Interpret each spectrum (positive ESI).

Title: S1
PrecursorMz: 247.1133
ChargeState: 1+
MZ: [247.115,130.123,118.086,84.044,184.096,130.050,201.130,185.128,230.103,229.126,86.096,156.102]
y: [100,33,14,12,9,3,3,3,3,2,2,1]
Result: By mass alone: 130.050 C5H8NO3+. RT 0.5 min.

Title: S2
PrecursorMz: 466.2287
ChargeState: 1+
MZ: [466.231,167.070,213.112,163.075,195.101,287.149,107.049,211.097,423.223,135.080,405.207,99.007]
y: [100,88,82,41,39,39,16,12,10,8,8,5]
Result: Losses from the precursor: HNCO to 423.223. Tentative formulas, best first: C20H36NO11+, score 0.90. Assuming C20H36NO11+: fragments: 423.223 C19H35O10+, 287.149 C14H23O6+, 213.112 C11H17O4+, 211.097 C11H15O4+, 195.101 C11H15O3+, 167.070 C9H11O3+, 163.075 C10H11O2+, 135.080 C9H11O+, 107.049 C7H7O+, 99.007 C4H3O3+. RT 2.4 min.

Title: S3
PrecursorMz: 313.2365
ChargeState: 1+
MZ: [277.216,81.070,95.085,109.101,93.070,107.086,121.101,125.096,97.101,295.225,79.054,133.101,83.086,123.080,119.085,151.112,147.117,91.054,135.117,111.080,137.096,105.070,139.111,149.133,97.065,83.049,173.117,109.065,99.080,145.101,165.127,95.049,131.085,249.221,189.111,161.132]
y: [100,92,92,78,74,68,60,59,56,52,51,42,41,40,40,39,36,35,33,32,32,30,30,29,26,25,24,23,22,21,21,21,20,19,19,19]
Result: C18H33O4+; most likely C18H32O4 as [M+H]+. No structure assigned. RT 4.2 min.
Assigned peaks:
  m/z 79.054 C6H7+
  m/z 81.070 C6H9+
  m/z 83.049 C5H7O+
  m/z 83.086 C6H11+
  m/z 91.054 C7H7+
  m/z 93.070 C7H9+
  m/z 95.049 C6H7O+
  m/z 95.085 C7H11+
  m/z 97.065 C6H9O+
  m/z 97.101 C7H13+
  m/z 99.080 C6H11O+
  m/z 105.070 C8H9+
  m/z 107.086 C8H11+
  m/z 109.065 C7H9O+
  m/z 109.101 C8H13+
  m/z 111.080 C7H11O+
  m/z 119.085 C9H11+
  m/z 121.101 C9H13+
  m/z 123.080 C8H11O+
  m/z 125.096 C8H13O+
  m/z 131.085 C10H11+
  m/z 133.101 C10H13+
  m/z 135.117 C10H15+
  m/z 137.096 C9H13O+
  m/z 139.111 C9H15O+
  m/z 145.101 C11H13+
  m/z 147.117 C11H15+
  m/z 149.133 C11H17+
  m/z 151.112 C10H15O+
  m/z 161.132 C12H17+
  m/z 165.127 C11H17O+
  m/z 173.117 C9H17O3+
  m/z 189.111 C9H17O4+
  m/z 249.221 C17H29O+
  m/z 277.216 C18H29O2+
  m/z 295.225 C18H31O3+

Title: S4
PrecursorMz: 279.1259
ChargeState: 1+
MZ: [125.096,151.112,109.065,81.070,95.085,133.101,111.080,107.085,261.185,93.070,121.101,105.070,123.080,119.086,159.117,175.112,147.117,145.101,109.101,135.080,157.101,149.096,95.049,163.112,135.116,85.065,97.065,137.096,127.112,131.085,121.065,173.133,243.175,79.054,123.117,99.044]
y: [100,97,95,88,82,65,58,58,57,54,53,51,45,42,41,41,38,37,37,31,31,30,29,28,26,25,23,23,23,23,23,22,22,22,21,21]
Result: By mass alone: 173.133 C13H17+, 163.112 C11H15O+, 159.117 C12H15+, 157.101 C12H13+, 151.112 C10H15O+, 147.117 C11H15+, 145.101 C11H13+, 137.096 C9H13O+, 135.116 C10H15+, 135.080 C9H11O+, 133.101 C10H13+, 131.085 C10H11+, 123.117 C9H15+, 121.101 C9H13+, 119.086 C9H11+, 111.080 C7H11O+, 109.101 C8H13+, 109.065 C7H9O+, 107.085 C8H11+, 105.070 C8H9+, 97.065 C6H9O+, 95.085 C7H11+, 93.070 C7H9+, 85.065 C5H9O+, 81.070 C6H9+, 79.054 C6H7+. Tentative formulas, best first: C15H20ClN2O+, score 0.33; C12H23O5S+, score 0.14. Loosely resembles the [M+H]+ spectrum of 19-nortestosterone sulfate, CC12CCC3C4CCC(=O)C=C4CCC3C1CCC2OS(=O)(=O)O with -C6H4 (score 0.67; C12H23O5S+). RT 4.4 min.

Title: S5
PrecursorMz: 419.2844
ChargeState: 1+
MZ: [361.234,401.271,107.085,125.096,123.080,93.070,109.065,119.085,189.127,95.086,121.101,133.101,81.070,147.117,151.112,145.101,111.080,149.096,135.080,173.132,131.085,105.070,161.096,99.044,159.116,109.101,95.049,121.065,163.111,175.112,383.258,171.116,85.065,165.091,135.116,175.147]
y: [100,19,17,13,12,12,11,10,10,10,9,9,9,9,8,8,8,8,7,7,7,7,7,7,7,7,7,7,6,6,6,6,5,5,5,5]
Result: By mass alone: 173.132 C13H17+, 171.116 C13H15+, 159.116 C12H15+, 151.112 C10H15O+, 147.117 C11H15+, 145.101 C11H13+, 135.116 C10H15+, 133.101 C10H13+, 131.085 C10H11+, 121.101 C9H13+, 119.085 C9H11+, 109.101 C8H13+, 107.085 C8H11+, 105.070 C8H9+, 95.086 C7H11+, 93.070 C7H9+, 85.065 C5H9O+, 81.070 C6H9+. Tentative formulas, best first: C19H39N4O6+, score 0.14. RT 4.5 min.

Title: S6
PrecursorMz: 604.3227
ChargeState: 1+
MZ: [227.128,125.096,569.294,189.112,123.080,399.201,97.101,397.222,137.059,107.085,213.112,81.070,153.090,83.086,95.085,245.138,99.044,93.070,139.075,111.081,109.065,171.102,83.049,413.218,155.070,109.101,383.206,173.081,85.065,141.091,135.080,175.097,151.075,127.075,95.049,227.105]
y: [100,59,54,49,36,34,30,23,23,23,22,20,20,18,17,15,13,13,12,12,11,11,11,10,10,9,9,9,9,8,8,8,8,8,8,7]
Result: By mass alone: 127.075 C7H11O2+, 125.096 C8H13O+, 123.080 C8H11O+, 111.081 C7H11O+, 109.101 C8H13+, 107.085 C8H11+, 99.044 C5H7O2+, 97.101 C7H13+, 95.085 C7H11+, 95.049 C6H7O+, 93.070 C7H9+, 85.065 C5H9O+, 83.086 C6H11+, 83.049 C5H7O+, 81.070 C6H9+. RT 4.9 min.

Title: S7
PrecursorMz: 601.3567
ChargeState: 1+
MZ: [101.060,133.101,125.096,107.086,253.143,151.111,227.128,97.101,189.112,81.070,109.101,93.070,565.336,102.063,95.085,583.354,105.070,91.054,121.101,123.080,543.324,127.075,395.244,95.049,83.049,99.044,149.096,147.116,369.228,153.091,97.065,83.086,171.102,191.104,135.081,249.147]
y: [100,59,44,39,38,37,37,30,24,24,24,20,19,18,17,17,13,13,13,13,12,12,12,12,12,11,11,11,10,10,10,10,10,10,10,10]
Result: Losses from the precursor: 2 H2O to 565.336. By mass alone: 171.102 C9H15O3+, 147.116 C11H15+, 135.081 C9H11O+, 133.101 C10H13+, 127.075 C7H11O2+, 125.096 C8H13O+, 121.101 C9H13+, 109.101 C8H13+, 107.086 C8H11+, 105.070 C8H9+, 101.060 C5H9O2+, 97.101 C7H13+, 95.085 C7H11+, 95.049 C6H7O+, 93.070 C7H9+, 91.054 C7H7+, 83.086 C6H11+, 83.049 C5H7O+, 81.070 C6H9+. Tentative formulas, best first: C31H53O11+, score 0.40. RT 5.4 min.

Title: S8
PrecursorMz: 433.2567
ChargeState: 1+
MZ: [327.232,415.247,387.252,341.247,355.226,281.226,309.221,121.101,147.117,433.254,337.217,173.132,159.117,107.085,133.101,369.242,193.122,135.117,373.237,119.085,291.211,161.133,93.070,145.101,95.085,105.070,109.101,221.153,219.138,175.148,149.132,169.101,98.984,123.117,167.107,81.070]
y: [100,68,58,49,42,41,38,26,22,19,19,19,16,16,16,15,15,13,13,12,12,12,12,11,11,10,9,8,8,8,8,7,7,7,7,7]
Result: C25H37O6+; most likely C25H36O6 as [M+H]+. No structure assigned. RT 5.7 min.
Assigned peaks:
  m/z 81.070 C6H9+
  m/z 93.070 C7H9+
  m/z 95.085 C7H11+
  m/z 105.070 C8H9+
  m/z 107.085 C8H11+
  m/z 109.101 C8H13+
  m/z 119.085 C9H11+
  m/z 121.101 C9H13+
  m/z 123.117 C9H15+
  m/z 133.101 C10H13+
  m/z 135.117 C10H15+
  m/z 145.101 C11H13+
  m/z 147.117 C11H15+
  m/z 149.132 C11H17+
  m/z 159.117 C12H15+
  m/z 161.133 C12H17+
  m/z 167.107 C10H15O2+
  m/z 169.101 C13H13+
  m/z 173.132 C13H17+
  m/z 175.148 C13H19+
  m/z 193.122 C12H17O2+
  m/z 219.138 C14H19O2+
  m/z 221.153 C14H21O2+
  m/z 281.226 C21H29+
  m/z 291.211 C22H27+
  m/z 309.221 C22H29O+
  m/z 327.232 C22H31O2+
  m/z 337.217 C23H29O2+
  m/z 341.247 C23H33O2+
  m/z 355.226 C23H31O3+
  m/z 369.242 C24H33O3+
  m/z 373.237 C23H33O4+
  m/z 387.252 C24H35O4+
  m/z 415.247 C25H35O5+
  m/z 433.254 precursor

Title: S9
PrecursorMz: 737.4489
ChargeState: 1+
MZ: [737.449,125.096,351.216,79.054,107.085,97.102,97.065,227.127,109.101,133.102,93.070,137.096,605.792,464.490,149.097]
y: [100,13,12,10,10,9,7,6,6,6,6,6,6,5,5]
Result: Tentative composition C40H65O12+. RT 5.8 min.
Assigned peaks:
  m/z 79.054 C6H7+
  m/z 93.070 C7H9+
  m/z 97.065 C6H9O+
  m/z 97.102 C7H13+
  m/z 107.085 C8H11+
  m/z 109.101 C8H13+
  m/z 125.096 C8H13O+
  m/z 133.102 C10H13+
  m/z 137.096 C9H13O+
  m/z 149.097 C10H13O+
  m/z 227.127 C12H19O4+
  m/z 351.216 C20H31O5+
  m/z 737.449 precursor

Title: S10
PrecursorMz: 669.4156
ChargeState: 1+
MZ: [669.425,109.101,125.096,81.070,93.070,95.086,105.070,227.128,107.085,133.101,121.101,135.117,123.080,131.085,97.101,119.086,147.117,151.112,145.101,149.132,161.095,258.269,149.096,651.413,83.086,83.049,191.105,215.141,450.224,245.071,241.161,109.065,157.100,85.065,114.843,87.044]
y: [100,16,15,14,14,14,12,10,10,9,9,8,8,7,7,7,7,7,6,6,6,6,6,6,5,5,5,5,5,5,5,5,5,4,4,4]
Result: By mass alone: 151.112 C10H15O+, 149.132 C11H17+, 149.096 C10H13O+, 147.117 C11H15+, 145.101 C11H13+, 135.117 C10H15+, 133.101 C10H13+, 131.085 C10H11+, 125.096 C8H13O+, 121.101 C9H13+, 119.086 C9H11+, 109.101 C8H13+, 107.085 C8H11+, 105.070 C8H9+, 97.101 C7H13+, 95.086 C7H11+, 93.070 C7H9+, 87.044 C4H7O2+, 85.065 C5H9O+, 83.086 C6H11+, 81.070 C6H9+. Tentative formulas, best first: C43H57O6+, score 0.33. RT 6.0 min.

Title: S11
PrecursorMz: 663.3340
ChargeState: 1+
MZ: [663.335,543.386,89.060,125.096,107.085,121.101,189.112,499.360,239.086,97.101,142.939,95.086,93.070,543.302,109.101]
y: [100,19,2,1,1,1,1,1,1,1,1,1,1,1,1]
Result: By mass alone: 125.096 C8H13O+, 121.101 C9H13+, 107.085 C8H11+, 97.101 C7H13+, 89.060 C4H9O2+. RT 6.2 min.

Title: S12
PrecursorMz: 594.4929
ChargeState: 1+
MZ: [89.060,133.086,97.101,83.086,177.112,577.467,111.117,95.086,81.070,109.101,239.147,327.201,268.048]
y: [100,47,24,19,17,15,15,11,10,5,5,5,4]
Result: Tentatively CCCCCCCCC=CCCCCCCCCOCCOCCOCCOCCOCCOCCOCCO or a related isomer (C32H64O8, [M+NH4]+). Class: Organooxygen compounds. RT 8.0 min.
Ranked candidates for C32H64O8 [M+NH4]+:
  CCCCCCCCC=CCCCCCCCCOCCOCCOCCOCCOCCOCCOCCO: 56%
  not listed: 44%
Assigned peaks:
  m/z 81.070 C6H9+
  m/z 83.086 C6H11+
  m/z 95.086 C7H11+
  m/z 97.101 C7H13+
  m/z 109.101 C8H13+
  m/z 111.117 C8H15+
  m/z 239.147 C10H23O6+
  m/z 327.201 C14H31O8+
  m/z 577.467 C32H65O8+

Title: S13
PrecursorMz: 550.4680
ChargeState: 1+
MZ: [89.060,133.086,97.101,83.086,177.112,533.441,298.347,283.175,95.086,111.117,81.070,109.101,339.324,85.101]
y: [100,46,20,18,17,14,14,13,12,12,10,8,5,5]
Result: Tentatively CCCCCCCCC=CCCCCCCCCOCCOCCOCCOCCOCCOCCO or a related isomer (C30H60O7, [M+NH4]+). Class: Organooxygen compounds. RT 8.0 min.
Ranked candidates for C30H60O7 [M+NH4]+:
  CCCCCCCCC=CCCCCCCCCOCCOCCOCCOCCOCCOCCO: 57%
  not listed: 43%
Assigned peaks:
  m/z 81.070 C6H9+
  m/z 83.086 C6H11+
  m/z 85.101 C6H13+
  m/z 95.086 C7H11+
  m/z 97.101 C7H13+
  m/z 109.101 C8H13+
  m/z 111.117 C8H15+
  m/z 283.175 C12H27O7+
  m/z 298.347 C20H44N+
  m/z 533.441 C30H61O7+

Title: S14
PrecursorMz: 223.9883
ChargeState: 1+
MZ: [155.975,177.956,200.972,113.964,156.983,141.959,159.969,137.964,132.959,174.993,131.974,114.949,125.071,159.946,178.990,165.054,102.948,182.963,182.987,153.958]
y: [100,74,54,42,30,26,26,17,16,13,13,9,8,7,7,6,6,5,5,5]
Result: Likely inorganic or metal-containing ion. RT 9.8 min.

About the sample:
Organism listed for the study: Homo sapiens
Instrument: Q Exactive
Study design: Surface swabs from homes were collected with ethanol-moistened swabs and extracted with ethanol to characterise the chemistry of the indoor human habitat. Runs are swab samples from surfaces plus solvent blanks.
Sample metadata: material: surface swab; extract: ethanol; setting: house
Data set: Homechem LCMS data
